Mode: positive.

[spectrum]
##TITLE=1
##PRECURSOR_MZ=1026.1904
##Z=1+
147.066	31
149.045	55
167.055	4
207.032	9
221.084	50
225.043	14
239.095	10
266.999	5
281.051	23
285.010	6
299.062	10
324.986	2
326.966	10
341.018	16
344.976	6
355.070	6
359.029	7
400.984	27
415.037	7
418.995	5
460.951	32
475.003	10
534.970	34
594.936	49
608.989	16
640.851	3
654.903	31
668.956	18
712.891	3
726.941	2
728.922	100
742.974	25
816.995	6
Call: Small ions: 149.045 C5H9O5+, 147.066 C6H11O4+. Retention 1349 s.

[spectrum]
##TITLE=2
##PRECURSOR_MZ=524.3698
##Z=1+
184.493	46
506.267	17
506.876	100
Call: The ion is C26H55NO7P+. Some main peaks are unassigned, so the spectrum may be mixed. Retention 534 s.

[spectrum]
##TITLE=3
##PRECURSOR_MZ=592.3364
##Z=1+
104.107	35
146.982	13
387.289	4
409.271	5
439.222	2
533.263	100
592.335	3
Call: A weak lead: LPC 22:5, C30H52NO7P, [M+Na]+. Retention 415 s.
Assigned peaks: 592.335 = precursor; 533.263 = C27H43NaO7P+ (C3H9N lost); 387.289 = C25H39O3+; 146.982 = C2H5NaO4P+; 104.107 = C5H14NO+

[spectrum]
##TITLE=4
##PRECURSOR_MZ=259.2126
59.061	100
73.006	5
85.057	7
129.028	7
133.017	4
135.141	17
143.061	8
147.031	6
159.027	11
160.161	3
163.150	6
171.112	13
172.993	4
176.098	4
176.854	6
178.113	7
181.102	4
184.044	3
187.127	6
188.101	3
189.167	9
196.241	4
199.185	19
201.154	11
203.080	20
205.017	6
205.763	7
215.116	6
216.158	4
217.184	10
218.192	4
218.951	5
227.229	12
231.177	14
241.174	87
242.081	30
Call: Small ions: 59.061 C2H7N2+. Retention 151 s.

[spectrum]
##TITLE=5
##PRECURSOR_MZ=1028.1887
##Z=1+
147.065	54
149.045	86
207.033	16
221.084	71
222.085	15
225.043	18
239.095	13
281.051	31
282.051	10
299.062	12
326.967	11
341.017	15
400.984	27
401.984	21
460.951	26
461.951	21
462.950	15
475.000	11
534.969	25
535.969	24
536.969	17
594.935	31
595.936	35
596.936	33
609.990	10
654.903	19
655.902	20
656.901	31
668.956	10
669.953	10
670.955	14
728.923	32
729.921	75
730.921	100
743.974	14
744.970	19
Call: Small ions: 149.045 C5H9O5+, 147.065 C6H11O4+. Retention 1350 s.

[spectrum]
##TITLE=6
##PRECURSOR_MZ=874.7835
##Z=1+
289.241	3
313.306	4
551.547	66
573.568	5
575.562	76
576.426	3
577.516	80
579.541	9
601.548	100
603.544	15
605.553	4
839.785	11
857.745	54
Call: Ion formula probably C55H104NO6+. Retention 1674 s.

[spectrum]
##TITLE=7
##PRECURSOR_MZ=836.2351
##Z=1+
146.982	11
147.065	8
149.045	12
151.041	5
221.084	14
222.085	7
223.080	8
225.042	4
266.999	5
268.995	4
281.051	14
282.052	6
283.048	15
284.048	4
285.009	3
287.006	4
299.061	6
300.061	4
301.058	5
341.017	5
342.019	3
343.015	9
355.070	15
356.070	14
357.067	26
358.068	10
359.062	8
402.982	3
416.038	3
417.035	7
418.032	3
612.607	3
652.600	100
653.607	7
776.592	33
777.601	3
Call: Small ions: 149.045 C5H9O5+, 147.065 C6H11O4+. Retention 1403 s.

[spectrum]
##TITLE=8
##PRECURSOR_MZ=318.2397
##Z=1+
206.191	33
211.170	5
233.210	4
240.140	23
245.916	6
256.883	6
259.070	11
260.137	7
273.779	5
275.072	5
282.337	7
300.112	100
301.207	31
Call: Ion formula probably C18H33NNaO2+. This ion alone may not settle the call. Retention 282 s.

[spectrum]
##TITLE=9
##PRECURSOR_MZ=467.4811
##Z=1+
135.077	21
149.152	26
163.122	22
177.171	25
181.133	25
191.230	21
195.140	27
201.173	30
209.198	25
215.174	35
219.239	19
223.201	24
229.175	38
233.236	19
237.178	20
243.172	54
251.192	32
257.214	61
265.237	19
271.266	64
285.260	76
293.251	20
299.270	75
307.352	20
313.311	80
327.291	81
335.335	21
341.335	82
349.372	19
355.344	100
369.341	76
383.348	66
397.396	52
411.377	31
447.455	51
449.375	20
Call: Ion formula probably C31H63O2+. This scan alone may not settle the call. Some main peaks are unassigned, so the spectrum may be mixed. Retention 1530 s.

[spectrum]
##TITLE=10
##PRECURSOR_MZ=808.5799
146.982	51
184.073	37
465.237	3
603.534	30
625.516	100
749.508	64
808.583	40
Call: Ion formula probably C44H84NNaO8P+. Likely class: Glycerophospholipids. Retention 1262 s.
Assigned peaks: 808.583 = precursor; 749.508 = C41H75NaO8P+ (C3H9N lost); 603.534 = C39H71O4+; 146.982 = C2H5NaO4P+

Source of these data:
Source: Homo sapiens
Method: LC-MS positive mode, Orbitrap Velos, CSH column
Material: plasma
Extract: modified Folch chloroform/methanol
Project: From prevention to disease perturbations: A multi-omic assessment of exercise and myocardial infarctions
